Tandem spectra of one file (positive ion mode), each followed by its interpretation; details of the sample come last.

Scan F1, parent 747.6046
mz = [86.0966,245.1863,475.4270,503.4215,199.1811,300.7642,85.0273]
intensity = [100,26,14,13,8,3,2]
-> Fragments with one fitting formula: 86.0966 C5H12N+. Formula candidates: C41H84N2O7P+ (90% of fragment height). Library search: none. RT 6.4 min.

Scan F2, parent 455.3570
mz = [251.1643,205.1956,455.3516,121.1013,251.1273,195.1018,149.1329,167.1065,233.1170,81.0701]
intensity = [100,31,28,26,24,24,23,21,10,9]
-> Fragments with one fitting formula: 149.1329 C11H17+, 121.1013 C9H13+, 81.0701 C6H9+. Formula candidates: C27H51O3S+ (91% of fragment height). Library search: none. RT 6.4 min.

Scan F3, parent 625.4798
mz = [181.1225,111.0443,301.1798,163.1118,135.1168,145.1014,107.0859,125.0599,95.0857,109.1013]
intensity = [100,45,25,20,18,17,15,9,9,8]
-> Fragments with one fitting formula: 145.1014 C11H13+, 135.1168 C10H15+, 109.1013 C8H13+, 107.0859 C8H11+, 95.0857 C7H11+. Formula candidates: C35H65N2O7+ (100% of fragment height); C40H65O5+ (100% of fragment height). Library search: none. RT 6.5 min.

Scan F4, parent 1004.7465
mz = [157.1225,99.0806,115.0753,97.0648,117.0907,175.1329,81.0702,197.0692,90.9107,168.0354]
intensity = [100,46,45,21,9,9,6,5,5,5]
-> Ion formula probably C64H98N3O6+. Another ion of the same compound would help confirm this. RT 5.8 min.
Fragment ions: 81.0702 C6H9+; 97.0648 C6H9O+; 99.0806 C6H11O+; 115.0753 C6H11O2+; 117.0907 C6H13O2+; 157.1225 C9H17O2+; 175.1329 C9H19O3+

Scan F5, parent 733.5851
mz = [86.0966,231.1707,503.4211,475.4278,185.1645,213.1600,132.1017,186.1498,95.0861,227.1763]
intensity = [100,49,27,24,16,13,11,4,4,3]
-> Likely formula C42H76N4O6 ([M+H]+, ion C42H77N4O6+). RT 6.3 min.
Fragment ions: 86.0966 C5H12N+; 132.1017 C6H14NO2+; 185.1645 C10H21N2O+; 186.1498 C10H20NO2+; 213.1600 C11H21N2O2+; 231.1707 C11H23N2O3+; 475.4278 C30H55N2O2+; 503.4211 C31H55N2O3+

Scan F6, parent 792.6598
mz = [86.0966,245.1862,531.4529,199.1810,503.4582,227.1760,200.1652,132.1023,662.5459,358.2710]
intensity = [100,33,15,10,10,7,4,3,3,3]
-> Ion formula probably C45H86N5O6+. Another ion of the same compound would help confirm this. RT 6.9 min.
Fragment ions: 86.0966 C5H12N+; 199.1810 C11H23N2O+; 200.1652 C11H22NO2+; 227.1760 C12H23N2O2+; 245.1862 C12H25N2O3+; 503.4582 C32H59N2O2+; 531.4529 C33H59N2O3+

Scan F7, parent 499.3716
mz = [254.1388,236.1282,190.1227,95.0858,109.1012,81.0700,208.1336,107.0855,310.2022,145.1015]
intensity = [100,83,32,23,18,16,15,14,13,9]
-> Ion formula probably C27H51N2O6+. RT 5.7 min.
Fragment ions: 81.0700 C6H9+; 95.0858 C7H11+; 107.0855 C8H11+; 109.1012 C8H13+; 145.1015 C11H13+; 190.1227 C12H16NO+; 208.1336 C12H18NO2+; 236.1282 C13H18NO3+; 254.1388 C13H20NO4+; 310.2022 C17H28NO4+

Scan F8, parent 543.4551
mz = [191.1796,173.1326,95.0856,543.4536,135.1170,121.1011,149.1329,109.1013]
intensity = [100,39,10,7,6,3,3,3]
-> Fragments with one fitting formula: 173.1326 C13H17+, 135.1170 C10H15+, 95.0856 C7H11+. Formula candidates: C39H59O+ (87% of fragment height); C31H63N2O3S+ (90% of fragment height); C34H59N2O3+ (87% of fragment height). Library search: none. RT 6.8 min.

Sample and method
Organisms in the study include: Pseudomonas, Bacillus, Melon
Instrument: Q Exactive
Material: soil
Treatment: Pseudomonas 1606
Title: bacterized plants
